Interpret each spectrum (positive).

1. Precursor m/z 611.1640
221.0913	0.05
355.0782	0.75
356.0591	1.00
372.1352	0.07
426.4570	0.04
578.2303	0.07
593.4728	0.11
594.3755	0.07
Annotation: Likely siloxane background ion. A better scan would help confirm this. Estimated probability 0.93. Eluted at 1599 s.

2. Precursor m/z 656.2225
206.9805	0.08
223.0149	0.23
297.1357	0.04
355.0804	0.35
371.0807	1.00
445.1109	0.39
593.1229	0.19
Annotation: Likely siloxane background ion. A better scan would help confirm this. Estimated probability 0.93. Eluted at 1587 s.

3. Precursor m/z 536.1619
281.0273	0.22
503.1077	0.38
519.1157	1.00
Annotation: Likely siloxane background ion. A better scan would help confirm this. Estimated probability 0.93. Eluted at 1574 s.

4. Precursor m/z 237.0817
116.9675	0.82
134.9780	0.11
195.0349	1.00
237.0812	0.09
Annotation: Likely calcium adduct ion: CaC8H21O3S+. Estimated probability 0.93. Eluted at 1577 s.

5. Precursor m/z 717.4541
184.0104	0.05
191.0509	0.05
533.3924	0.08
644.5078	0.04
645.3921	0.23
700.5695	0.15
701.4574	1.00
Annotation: Tentative composition C42H61N4O6+. A better scan would help confirm this. Eluted at 1525 s.

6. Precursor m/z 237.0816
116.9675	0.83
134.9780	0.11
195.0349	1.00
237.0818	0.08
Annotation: Likely calcium adduct ion: CaC8H21O3S+. Estimated probability 0.93. Eluted at 1517 s.

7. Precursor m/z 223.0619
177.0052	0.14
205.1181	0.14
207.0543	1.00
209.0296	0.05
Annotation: Likely siloxane background ion. A better scan would help confirm this. Estimated probability 0.93. Eluted at 1601 s.

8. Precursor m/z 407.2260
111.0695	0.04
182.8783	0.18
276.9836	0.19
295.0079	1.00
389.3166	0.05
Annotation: Ion formula C20H39O4S2+; adduct and structure open. A better scan would help confirm this. Much of the strong signal is not assigned to this ion. Eluted at 1540 s.

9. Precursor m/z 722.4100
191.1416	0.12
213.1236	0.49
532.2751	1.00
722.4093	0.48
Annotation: Likely formula C42H57N3O6 ([M+Na]+, ion C42H57N3NaO6+). Likely class: Benzene and substituted derivatives. Estimated probability 0.89. Eluted at 1531 s.
Annotated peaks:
191.1416 = C13H19O+
213.1236 = C13H18NaO+
532.2751 = C29H39N3NaO5+ (C13H18O lost)
722.4093 = precursor
Candidates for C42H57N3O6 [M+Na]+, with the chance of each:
Antioxidant TH-1790, Cc1cc(C(C)(C)C)c(O)c(C)c1Cn1c(=O)n(Cc2c(C)cc(C(C)(C)C)c(O)c2C)c(=O)n(Cc2c(C)cc(C(C)(C)C)c(O)c2C)c1=O 30%
CCc1cc(Cn2c(=O)n(Cc3cc(CC)c(O)c(C(C)(C)C)c3)c(=O)n(Cc3cc(CC)c(O)c(C(C)(C)C)c3)c2=O)cc(C(C)(C)C)c1O 4%
CC(C)c1cc(Cn2c(=O)n(Cc3cc(C(C)C)c(O)c(C(C)C)c3)c(=O)n(Cc3cc(C(C)C)c(O)c(C(C)C)c3)c2=O)cc(C(C)C)c1O 4%
something else 62%

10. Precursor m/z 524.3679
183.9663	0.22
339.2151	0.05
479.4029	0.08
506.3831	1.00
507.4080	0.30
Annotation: Tentative composition C26H55NO7P+. Much of the strong signal is not assigned to this ion. Eluted at 1530 s.

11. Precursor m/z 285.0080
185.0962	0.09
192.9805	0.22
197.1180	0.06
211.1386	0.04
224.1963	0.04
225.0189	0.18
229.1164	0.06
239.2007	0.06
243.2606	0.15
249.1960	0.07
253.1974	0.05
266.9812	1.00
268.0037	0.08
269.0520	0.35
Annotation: Likely inorganic or metal-containing ion. A better scan would help confirm this. Estimated probability 0.78. Eluted at 1602 s.

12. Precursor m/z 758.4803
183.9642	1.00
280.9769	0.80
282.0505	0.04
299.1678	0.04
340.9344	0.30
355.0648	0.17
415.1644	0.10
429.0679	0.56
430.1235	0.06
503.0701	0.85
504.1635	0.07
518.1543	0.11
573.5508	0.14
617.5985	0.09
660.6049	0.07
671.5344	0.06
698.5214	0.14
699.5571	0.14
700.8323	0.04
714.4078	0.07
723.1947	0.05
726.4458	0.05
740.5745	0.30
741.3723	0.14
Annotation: Tentative composition C44H64N5O6+. This ion alone may not settle the call. Much of the strong signal is not assigned to this ion. Eluted at 1527 s.

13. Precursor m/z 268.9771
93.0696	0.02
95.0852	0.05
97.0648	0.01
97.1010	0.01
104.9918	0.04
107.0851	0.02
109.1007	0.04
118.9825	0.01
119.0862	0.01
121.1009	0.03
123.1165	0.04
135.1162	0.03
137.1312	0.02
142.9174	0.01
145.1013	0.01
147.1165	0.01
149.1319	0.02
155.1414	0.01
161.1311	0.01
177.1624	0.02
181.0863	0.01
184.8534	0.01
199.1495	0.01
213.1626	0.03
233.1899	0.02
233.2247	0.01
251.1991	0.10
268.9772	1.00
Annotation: No annotation. Eluted at 1592 s.

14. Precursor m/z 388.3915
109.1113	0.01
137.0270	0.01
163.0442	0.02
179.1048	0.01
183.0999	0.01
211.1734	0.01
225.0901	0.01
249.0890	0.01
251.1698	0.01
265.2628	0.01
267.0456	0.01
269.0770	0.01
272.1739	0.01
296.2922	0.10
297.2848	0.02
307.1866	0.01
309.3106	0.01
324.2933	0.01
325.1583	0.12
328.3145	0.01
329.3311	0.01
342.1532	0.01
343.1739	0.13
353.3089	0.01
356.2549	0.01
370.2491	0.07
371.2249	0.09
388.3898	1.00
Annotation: Ion formula C27H50N+; adduct and structure open. A better scan would help confirm this. Eluted at 1565 s.

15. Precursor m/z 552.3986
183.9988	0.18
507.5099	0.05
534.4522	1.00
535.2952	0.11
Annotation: Tentative composition C28H59NO7P+. Much of the strong signal is not assigned to this ion. Eluted at 1585 s.

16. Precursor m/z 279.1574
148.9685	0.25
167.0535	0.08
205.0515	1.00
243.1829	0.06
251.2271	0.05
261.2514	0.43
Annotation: Ion formula C16H23O4+; adduct and structure open. A better scan would help confirm this. Much of the strong signal is not assigned to this ion. Eluted at 1548 s.

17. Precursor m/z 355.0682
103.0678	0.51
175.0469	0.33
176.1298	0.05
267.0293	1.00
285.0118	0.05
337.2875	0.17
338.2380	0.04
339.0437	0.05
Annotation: Likely siloxane background ion. A better scan would help confirm this. Estimated probability 0.93. Eluted at 1594 s.

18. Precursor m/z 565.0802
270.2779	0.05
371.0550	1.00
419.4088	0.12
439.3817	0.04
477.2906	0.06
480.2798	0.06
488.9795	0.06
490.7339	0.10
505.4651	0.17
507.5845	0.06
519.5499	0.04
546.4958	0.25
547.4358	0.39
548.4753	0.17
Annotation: Tentative composition C16H27N2O16P2+. Eluted at 1556 s.

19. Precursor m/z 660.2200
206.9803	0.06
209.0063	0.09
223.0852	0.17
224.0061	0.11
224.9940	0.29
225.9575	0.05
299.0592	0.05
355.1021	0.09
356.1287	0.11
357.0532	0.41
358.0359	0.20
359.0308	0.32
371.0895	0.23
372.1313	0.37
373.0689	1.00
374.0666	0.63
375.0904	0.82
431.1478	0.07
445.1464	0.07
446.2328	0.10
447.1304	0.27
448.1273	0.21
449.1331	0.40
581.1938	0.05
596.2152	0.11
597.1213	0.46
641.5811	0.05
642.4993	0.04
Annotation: Unassigned. Eluted at 1591 s.

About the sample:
Sample origin: Mus musculus
Mass spectrometer: LTQ Orbitrap Velos
Material: lung
Time: 7 days
Method: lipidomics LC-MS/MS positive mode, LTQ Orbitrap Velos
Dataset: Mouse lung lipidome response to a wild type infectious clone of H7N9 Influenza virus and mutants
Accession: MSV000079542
